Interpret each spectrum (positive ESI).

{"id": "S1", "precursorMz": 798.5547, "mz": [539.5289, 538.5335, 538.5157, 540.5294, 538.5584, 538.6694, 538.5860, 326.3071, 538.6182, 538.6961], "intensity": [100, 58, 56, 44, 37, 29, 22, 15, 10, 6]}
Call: C40H81NO12P+; most likely C40H80NO12P as [M+H]+. No structure assigned. Likely class: Sphingolipids. This scan alone may not settle the call. RT 8.5 min.
Annotated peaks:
326.3071: C20H40NO2+
538.5584: C35H72NO2+

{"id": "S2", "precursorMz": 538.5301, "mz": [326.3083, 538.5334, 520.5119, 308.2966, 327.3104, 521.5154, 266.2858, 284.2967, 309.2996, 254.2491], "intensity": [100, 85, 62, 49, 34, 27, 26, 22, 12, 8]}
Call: Formula: undetermined. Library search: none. The spectrum may be mixed. RT 8.6 min.

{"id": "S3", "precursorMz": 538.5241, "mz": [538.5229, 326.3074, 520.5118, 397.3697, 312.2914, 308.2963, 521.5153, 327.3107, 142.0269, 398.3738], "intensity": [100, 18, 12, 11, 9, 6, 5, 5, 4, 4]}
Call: Tentative composition C34H68NO3+. RT 8.5 min.
Annotated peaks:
308.2963: C20H38NO+
312.2914: C19H38NO2+
326.3074: C20H40NO2+
397.3697: C25H49O3+
520.5118: C34H66NO2+
538.5229: C34H68NO3+ precursor

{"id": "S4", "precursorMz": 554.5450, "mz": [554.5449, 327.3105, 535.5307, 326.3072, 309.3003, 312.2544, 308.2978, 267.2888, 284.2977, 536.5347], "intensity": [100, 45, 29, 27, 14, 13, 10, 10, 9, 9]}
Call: The ion is C35H70NO3+. What was isolated is the M+2 isotope of that ion. RT 8.7 min.

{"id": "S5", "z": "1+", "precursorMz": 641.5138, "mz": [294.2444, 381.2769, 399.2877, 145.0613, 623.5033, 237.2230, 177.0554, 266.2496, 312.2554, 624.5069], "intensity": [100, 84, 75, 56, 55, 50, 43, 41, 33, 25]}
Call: C36H69N2O7+; most likely C36H68N2O7 as [M+H]+. No structure assigned. Likely class: Carboxylic acids and derivatives. RT 8.7 min.
Candidates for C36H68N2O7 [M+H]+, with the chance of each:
Topostin D (D640), CCCCCCCCCCCCCC(CC(=O)NCC(=O)NC(CO)C(=O)O)OC(=O)CCCCCCCCCCCC(C)C (0.21)
CC(C)CCCCCCCCCCCC(=O)OC(CCCCCCCCCCC(C)C)CC(=O)NCC(=O)NC(CO)C(=O)O (0.20)
NAGlySer 15:0/16:0, CCCCCCCCCCCCCCC(=O)OC(CCCCCCCC)CCCCCCC(=O)NCC(=O)NC(CO)C(=O)O (0.13)
none of these (0.46)
Annotated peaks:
145.0613: C5H9N2O3+
177.0554: C10H9O3+
237.2230: C16H29O+
266.2496: C17H32NO+
294.2444: C18H32NO2+
312.2554: C18H34NO3+
381.2769: C21H37N2O4+
399.2877: C21H39N2O5+
623.5033: C36H67N2O6+

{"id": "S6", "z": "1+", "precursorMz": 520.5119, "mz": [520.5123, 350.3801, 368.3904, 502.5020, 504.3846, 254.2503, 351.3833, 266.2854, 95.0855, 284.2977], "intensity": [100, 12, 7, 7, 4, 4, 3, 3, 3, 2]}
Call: Tentative composition C34H66NO2+. RT 8.6 min.
Annotated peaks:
95.0855: C7H11+
254.2503: C16H32NO+
266.2854: C18H36N+
284.2977: C18H38NO+
350.3801: C24H48N+
368.3904: C24H50NO+
502.5020: C34H64NO+
520.5123: C34H66NO2+ precursor

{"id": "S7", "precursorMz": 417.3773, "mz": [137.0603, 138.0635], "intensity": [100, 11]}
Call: Tentative composition C28H49O2+. RT 8.5 min.
Annotated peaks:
137.0603: C8H9O2+

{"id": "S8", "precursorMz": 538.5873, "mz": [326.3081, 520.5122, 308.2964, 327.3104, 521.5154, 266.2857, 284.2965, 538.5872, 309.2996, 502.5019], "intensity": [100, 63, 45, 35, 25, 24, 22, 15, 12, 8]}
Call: Formula: undetermined. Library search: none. The spectrum may be mixed. RT 8.6 min.

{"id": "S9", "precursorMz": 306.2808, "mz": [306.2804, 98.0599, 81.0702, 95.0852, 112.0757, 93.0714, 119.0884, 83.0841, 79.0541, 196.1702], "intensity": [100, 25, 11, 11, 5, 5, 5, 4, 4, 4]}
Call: Tentative composition C20H36NO+. RT 8.8 min.
Annotated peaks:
79.0541: C6H7+
81.0702: C6H9+
95.0852: C7H11+
98.0599: C5H8NO+
112.0757: C6H10NO+
196.1702: C12H22NO+
306.2804: C20H36NO+ precursor

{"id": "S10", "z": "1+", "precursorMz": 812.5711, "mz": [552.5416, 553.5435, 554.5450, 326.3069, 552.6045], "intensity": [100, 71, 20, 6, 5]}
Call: C41H83NO12P+; most likely C41H82NO12P as [M+H]+. No structure assigned. RT 8.7 min.
Annotated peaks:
326.3069: C20H40NO2+

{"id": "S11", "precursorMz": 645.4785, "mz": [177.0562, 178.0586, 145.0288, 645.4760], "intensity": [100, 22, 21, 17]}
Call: Tentative composition C39H65O7+. RT 8.4 min.
Annotated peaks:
145.0288: C9H5O2+
177.0562: C10H9O3+
645.4760: C39H65O7+ precursor

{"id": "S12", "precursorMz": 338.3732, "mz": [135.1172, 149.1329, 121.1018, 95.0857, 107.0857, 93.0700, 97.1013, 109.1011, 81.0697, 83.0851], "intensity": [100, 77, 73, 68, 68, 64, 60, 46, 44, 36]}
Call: By mass alone: 135.1172 C10H15+, 121.1018 C9H13+, 109.1011 C8H13+, 107.0857 C8H11+, 97.1013 C7H13+, 95.0857 C7H11+, 93.0700 C7H9+, 83.0851 C6H11+, 81.0697 C6H9+. Formula: undetermined. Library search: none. The spectrum may be mixed. RT 8.4 min.

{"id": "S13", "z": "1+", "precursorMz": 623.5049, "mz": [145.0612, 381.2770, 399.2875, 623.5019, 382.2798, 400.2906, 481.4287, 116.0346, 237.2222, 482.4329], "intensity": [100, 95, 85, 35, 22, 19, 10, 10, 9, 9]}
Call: Tentative composition C36H67N2O6+. Another ion of the same compound would help confirm this. RT 8.7 min.
Annotated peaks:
116.0346: C4H6NO3+
145.0612: C5H9N2O3+
237.2222: C16H29O+
381.2770: C21H37N2O4+
399.2875: C21H39N2O5+
481.4287: C30H57O4+
623.5019: C36H67N2O6+ precursor

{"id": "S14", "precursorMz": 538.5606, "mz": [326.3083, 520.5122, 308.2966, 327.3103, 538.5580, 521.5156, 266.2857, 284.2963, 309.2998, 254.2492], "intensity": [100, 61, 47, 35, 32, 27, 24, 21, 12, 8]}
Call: Formula: undetermined. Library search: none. The spectrum may be mixed. RT 8.6 min.

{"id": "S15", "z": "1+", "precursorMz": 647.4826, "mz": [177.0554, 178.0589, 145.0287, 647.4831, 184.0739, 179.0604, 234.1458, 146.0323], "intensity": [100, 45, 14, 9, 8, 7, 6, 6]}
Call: Tentative composition C39H65O7+. What was isolated is the M+2 isotope of that ion. RT 8.5 min.
